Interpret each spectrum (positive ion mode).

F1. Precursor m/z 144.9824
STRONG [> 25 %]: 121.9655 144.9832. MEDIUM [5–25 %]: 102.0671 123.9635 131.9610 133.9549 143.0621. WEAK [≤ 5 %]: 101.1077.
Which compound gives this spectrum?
Reads as inorganic or metal-containing ion. Confidence 0.80. Observed at 13.2 min.

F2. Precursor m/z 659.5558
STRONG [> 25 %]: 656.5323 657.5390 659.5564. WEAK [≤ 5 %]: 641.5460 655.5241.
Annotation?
Reads as inorganic or metal-containing ion. This scan alone may not settle the call. Confidence 0.73. Observed at 13.3 min.

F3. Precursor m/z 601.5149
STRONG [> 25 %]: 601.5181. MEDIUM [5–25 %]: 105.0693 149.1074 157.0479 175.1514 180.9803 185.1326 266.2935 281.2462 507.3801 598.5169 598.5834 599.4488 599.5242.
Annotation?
Fragments with one fitting formula: 149.1074 C9H13N2+, 105.0693 C8H9+. Observed at 13.3 min.

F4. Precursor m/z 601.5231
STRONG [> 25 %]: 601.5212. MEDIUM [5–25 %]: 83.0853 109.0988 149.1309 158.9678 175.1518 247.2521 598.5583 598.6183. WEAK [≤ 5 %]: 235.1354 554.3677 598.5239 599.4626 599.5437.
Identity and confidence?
Fragments with one fitting formula: 83.0853 C6H11+. Observed at 13.3 min.

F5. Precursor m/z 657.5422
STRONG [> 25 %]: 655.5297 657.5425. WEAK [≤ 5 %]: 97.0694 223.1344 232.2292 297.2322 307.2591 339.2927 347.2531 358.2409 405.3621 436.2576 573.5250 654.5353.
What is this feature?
Tentative composition C40H74NaO5+. This scan alone may not settle the call. Observed at 13.3 min.

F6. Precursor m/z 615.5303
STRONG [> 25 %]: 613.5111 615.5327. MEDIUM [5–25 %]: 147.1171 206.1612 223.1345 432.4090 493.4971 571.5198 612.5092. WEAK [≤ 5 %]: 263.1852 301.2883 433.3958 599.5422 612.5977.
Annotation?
Fragments with one fitting formula: 147.1171 C11H15+. Observed at 13.4 min.

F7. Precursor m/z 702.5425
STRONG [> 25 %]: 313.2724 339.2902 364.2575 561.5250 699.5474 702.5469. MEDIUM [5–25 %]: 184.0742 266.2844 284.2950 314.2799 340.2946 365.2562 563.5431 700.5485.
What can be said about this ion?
Tentative composition C39H77NO7P+. Confidence 0.75. Observed at 13.4 min.

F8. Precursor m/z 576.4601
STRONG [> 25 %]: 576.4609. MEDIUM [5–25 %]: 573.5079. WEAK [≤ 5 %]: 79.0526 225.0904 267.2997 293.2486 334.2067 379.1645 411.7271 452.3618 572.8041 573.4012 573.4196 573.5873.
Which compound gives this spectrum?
Ion formula C33H63NNaO5+; adduct and structure open. This ion alone may not settle the call. Observed at 13.5 min.

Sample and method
Organism: Mus musculus
Mass spectrometer: maXis
Preparation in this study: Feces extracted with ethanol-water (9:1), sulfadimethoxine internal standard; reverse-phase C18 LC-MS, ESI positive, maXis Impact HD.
Sample metadata: method: reverse phase C18, ESI positive, maXis Impact HD; health: obese no IgA; strain: C57Bl/6; time: 6 months; treatment: high-fat diet; material: feces; extract: ethanol-water (9:1); antibiotics: none; genotype: Iga knockout
Study: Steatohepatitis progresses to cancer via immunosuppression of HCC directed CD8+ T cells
